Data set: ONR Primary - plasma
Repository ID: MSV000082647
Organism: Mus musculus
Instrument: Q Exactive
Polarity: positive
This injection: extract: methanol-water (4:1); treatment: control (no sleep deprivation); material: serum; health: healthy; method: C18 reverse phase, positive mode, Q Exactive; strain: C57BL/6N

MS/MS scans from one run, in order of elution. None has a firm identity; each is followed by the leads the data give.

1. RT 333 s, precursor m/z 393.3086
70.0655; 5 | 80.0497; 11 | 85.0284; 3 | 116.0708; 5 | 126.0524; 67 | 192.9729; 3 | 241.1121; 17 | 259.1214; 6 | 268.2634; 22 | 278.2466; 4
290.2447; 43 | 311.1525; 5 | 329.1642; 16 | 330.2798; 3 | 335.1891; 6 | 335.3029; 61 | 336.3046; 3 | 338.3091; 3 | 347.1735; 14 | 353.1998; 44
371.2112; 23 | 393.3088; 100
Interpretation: [M+Na]+ of C21H42N2O3; a weak lead is Myristamidopropyl betaine, CCCCCCCCCCCCCC(=O)NCCC[N+](C)(C)CC(=O)[O-] or something close to it. Likely class: Carboxylic acids and derivatives. Confidence 0.68.
Peak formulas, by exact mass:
- m/z 70.0655 C4H8N+
- m/z 80.0497 C5H6N+
- m/z 85.0284 C4H5O2+
- m/z 116.0708 C5H10NO2+
- m/z 126.0524 C4H9NNaO2+
- m/z 268.2634 C17H34NO+
- m/z 290.2447 C17H33NNaO+
- m/z 335.3029 C19H40N2NaO+
- m/z 393.3088 C21H42N2NaO3+ (precursor)
Structure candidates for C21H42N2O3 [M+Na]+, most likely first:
- Myristamidopropyl betaine, CCCCCCCCCCCCCC(=O)NCCC[N+](C)(C)CC(=O)[O-] (68%)
- not listed (32%)

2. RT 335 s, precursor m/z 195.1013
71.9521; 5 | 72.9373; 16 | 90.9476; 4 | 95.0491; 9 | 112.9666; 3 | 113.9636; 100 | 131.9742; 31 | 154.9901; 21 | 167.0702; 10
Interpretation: Likely formula C11H14O3 ([M+H]+, ion C11H15O3+). Much of the strong signal is not assigned to this ion.

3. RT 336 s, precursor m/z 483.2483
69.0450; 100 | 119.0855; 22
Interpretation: Ranked ion formulas (unconfirmed): C27H35N2O6+ (69% of fragment height). If C27H35N2O6+: fragment formulas: 119.0855 C9H11+, 69.0450 C3H5N2+. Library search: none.

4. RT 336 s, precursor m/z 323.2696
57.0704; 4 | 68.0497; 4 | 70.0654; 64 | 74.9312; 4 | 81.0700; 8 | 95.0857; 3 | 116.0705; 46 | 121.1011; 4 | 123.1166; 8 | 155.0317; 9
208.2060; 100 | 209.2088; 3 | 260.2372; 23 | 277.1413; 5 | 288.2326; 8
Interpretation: Small ions: 123.1166 C9H15+, 116.0705 C5H10NO2+, 81.0700 C6H9+, 70.0654 C4H8N+. Possible markers: 70.0654 (proline immonium). Ranked ion formulas (unconfirmed): C19H35N2O2+ (75% of fragment height). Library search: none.

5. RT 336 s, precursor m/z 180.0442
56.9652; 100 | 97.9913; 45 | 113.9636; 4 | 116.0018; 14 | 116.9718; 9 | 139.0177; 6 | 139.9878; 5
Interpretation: Probably not a sample metabolite as such: calcium adduct ion, CaC6H10N3O+. Confidence 0.94.

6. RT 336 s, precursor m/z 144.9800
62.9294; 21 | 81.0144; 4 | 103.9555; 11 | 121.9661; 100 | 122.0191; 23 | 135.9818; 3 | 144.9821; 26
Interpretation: Reads as inorganic or metal-containing ion. Confidence 0.80.

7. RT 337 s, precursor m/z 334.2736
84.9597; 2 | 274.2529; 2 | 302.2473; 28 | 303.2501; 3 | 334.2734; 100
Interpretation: Likely formula C21H35NO2 ([M+H]+, ion C21H36NO2+). Confidence 0.83.
Peak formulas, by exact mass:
- m/z 274.2529 C19H32N+
- m/z 302.2473 C20H32NO+
- m/z 334.2734 C21H36NO2+ (precursor)

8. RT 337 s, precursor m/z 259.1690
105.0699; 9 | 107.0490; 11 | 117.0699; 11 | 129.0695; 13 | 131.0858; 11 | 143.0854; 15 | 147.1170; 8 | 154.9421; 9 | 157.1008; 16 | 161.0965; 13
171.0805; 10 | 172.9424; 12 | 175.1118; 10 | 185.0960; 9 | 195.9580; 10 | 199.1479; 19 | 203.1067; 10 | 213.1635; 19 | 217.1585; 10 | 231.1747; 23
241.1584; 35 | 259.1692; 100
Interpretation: Neutral losses: H2O to 241.1584, CO to 231.1747, CH2O2 to 213.1635, C2H4O2 to 199.1479. Small ions: 157.1008 C12H13+, 147.1170 C11H15+, 143.0854 C11H11+, 131.0858 C10H11+, 129.0695 C10H9+, 117.0699 C9H9+, 107.0490 C7H7O+, 105.0699 C8H9+. Formula: undetermined. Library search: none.

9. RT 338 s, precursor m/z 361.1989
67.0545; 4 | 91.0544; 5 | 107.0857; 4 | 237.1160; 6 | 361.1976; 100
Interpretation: Ion formula probably C19H30NaO5+. Confidence 0.51.
Peak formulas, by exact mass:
- m/z 67.0545 C5H7+
- m/z 91.0544 C7H7+
- m/z 107.0857 C8H11+
- m/z 361.1976 C19H30NaO5+ (precursor)
Structure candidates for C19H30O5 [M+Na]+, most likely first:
- Dodecyl gallate, CCCCCCCCCCCCOC(=O)c1cc(O)c(O)c(O)c1 (27%)
- not listed (73%)

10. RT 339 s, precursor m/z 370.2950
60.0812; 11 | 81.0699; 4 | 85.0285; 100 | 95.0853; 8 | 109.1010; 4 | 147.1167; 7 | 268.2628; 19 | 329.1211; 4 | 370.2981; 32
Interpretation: Likely formula C21H40NO4 ([M]+, ion C21H40NO4+). Confidence 0.85.
Peak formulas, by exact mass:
- m/z 60.0812 C3H10N+
- m/z 81.0699 C6H9+
- m/z 85.0285 C4H5O2+
- m/z 95.0853 C7H11+
- m/z 109.1010 C8H13+
- m/z 147.1167 C11H15+
- m/z 268.2628 C17H34NO+
- m/z 370.2981 C21H40NO4+ (precursor)

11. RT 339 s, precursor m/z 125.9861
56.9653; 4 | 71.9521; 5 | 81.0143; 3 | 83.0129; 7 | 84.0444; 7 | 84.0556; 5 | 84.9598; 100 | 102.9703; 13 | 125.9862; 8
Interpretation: Probably not a sample metabolite as such: calcium adduct ion, CaC3H4NO2+. Confidence 0.65.

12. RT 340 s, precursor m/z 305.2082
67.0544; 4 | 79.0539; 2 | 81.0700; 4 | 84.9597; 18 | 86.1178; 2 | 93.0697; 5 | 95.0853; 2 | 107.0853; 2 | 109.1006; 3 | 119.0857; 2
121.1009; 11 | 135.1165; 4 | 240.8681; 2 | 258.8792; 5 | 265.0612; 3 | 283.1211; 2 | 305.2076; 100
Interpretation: Ion formula C17H30NaO3+; adduct and structure open. This ion alone may not settle the call. Confidence 0.96.
Peak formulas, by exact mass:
- m/z 67.0544 C5H7+
- m/z 79.0539 C6H7+
- m/z 81.0700 C6H9+
- m/z 93.0697 C7H9+
- m/z 95.0853 C7H11+
- m/z 107.0853 C8H11+
- m/z 109.1006 C8H13+
- m/z 119.0857 C9H11+
- m/z 121.1009 C9H13+
- m/z 135.1165 C10H15+
- m/z 305.2076 C17H30NaO3+ (precursor)

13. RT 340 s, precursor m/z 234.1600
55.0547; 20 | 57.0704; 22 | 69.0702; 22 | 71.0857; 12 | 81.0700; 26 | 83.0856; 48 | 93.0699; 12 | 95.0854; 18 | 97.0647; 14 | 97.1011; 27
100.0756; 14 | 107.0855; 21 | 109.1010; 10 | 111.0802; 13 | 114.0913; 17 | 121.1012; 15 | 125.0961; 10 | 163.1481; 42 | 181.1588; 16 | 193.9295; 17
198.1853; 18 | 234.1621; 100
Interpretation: Small ions: 163.1481 C12H19+, 125.0961 C8H13O+, 121.1012 C9H13+, 114.0913 C6H12NO+, 111.0802 C7H11O+, 109.1010 C8H13+, 107.0855 C8H11+, 100.0756 C5H10NO+, 97.1011 C7H13+, 97.0647 C6H9O+, 95.0854 C7H11+, 93.0699 C7H9+, 83.0856 C6H11+, 81.0700 C6H9+, 71.0857 C5H11+, 69.0702 C5H9+, 57.0704 C4H9+, 55.0547 C4H7+. Ranked ion formulas (unconfirmed): C13H20N3O+ (86% of fragment height). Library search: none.

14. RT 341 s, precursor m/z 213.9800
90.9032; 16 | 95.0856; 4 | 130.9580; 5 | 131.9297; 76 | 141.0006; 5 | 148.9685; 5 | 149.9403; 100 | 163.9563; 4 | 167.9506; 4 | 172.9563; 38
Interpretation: Reads as inorganic or metal-containing ion. Confidence 0.80.

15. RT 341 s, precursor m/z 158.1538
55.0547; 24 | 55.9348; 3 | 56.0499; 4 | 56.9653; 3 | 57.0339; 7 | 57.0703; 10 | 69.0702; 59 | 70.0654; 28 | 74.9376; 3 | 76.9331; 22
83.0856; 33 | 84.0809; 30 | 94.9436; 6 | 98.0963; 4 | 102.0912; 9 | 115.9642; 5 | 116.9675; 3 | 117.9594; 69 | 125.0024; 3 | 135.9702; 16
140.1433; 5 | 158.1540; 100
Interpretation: Likely formula C9H19NO ([M+H]+, ion C9H20NO+). Confidence 0.77.
Peak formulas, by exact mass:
- m/z 55.0547 C4H7+
- m/z 56.0499 C3H6N+
- m/z 57.0339 C3H5O+
- m/z 57.0703 C4H9+
- m/z 69.0702 C5H9+
- m/z 70.0654 C4H8N+
- m/z 83.0856 C6H11+
- m/z 84.0809 C5H10N+
- m/z 98.0963 C6H12N+
- m/z 102.0912 C5H12NO+
- m/z 140.1433 C9H18N+
- m/z 158.1540 C9H20NO+ (precursor)

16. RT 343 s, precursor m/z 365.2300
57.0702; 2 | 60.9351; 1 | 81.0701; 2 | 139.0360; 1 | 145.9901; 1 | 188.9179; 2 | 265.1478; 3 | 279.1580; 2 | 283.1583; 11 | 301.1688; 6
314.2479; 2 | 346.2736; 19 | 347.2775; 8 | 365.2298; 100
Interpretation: Small ions: 81.0701 C6H9+, 57.0702 C4H9+. Formula: undetermined. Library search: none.

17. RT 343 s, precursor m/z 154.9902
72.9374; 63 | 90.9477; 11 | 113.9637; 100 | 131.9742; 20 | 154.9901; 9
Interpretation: Reads as inorganic or metal-containing ion. Confidence 0.80.

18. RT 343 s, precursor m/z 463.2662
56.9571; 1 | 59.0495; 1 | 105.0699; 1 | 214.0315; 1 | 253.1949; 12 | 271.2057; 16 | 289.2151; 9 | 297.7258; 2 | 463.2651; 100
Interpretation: Ion formula probably C22H35N6O5+. A better scan would help confirm this. Confidence 0.69.
Peak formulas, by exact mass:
- m/z 59.0495 C3H7O+
- m/z 105.0699 C8H9+
- m/z 289.2151 C17H27N3O+•
- m/z 463.2651 C22H35N6O5+ (precursor)
Structure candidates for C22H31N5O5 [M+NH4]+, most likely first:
- Admilparant, CCCN(C)C(=O)OCc1c(-c2ccc(OC3CCCC(C(=O)O)C3)c(C)n2)nnn1C (33%)
- not listed (67%)

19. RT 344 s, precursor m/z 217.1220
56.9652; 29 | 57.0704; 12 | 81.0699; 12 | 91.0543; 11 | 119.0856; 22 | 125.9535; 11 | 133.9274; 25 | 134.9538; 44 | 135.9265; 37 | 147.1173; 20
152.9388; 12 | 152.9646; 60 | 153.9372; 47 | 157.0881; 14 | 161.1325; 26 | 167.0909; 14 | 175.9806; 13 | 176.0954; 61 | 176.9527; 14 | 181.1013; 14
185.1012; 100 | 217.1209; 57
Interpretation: Ion formula probably C14H17O2+. This ion alone may not settle the call. Much of the strong signal is not assigned to this ion.

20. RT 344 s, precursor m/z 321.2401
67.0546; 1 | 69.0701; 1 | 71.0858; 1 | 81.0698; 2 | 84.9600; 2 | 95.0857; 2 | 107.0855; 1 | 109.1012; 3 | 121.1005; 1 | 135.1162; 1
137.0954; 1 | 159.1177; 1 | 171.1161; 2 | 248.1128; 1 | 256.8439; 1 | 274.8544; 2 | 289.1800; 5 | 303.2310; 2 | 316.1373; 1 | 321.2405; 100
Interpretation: Ion formula probably C18H34NaO3+. A better scan would help confirm this. Confidence 0.70.
Peak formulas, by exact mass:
- m/z 67.0546 C5H7+
- m/z 69.0701 C5H9+
- m/z 71.0858 C5H11+
- m/z 81.0698 C6H9+
- m/z 95.0857 C7H11+
- m/z 107.0855 C8H11+
- m/z 109.1012 C8H13+
- m/z 121.1005 C9H13+
- m/z 135.1162 C10H15+
- m/z 137.0954 C9H13O+
- m/z 159.1177 C12H15+
- m/z 321.2405 C18H34NaO3+ (precursor)
Structure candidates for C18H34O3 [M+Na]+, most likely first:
- FA 18:1+1O, CCCCCCCCC1OC1CCCCCCCC(=O)O (29%)
- not listed (71%)

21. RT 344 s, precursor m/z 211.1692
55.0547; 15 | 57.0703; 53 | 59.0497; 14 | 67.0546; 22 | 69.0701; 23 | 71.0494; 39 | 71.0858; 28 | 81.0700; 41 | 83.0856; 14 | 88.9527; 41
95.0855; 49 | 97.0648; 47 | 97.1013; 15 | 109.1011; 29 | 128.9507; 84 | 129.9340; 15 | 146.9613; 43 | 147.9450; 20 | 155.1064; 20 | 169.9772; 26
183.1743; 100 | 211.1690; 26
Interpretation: Ion formula probably C13H23O2+. Confidence 0.69.
Peak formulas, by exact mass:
- m/z 55.0547 C4H7+
- m/z 57.0703 C4H9+
- m/z 59.0497 C3H7O+
- m/z 67.0546 C5H7+
- m/z 69.0701 C5H9+
- m/z 71.0494 C4H7O+
- m/z 71.0858 C5H11+
- m/z 81.0700 C6H9+
- m/z 83.0856 C6H11+
- m/z 95.0855 C7H11+
- m/z 97.0648 C6H9O+
- m/z 97.1013 C7H13+
- m/z 109.1011 C8H13+
- m/z 155.1064 C9H15O2+
- m/z 183.1743 C12H23O+
- m/z 211.1690 C13H23O2+ (precursor)

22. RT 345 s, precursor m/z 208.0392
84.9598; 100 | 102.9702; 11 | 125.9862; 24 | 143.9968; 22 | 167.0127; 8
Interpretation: Probably not a sample metabolite as such: calcium adduct ion, CaC7H10N3O2+. Confidence 0.80.
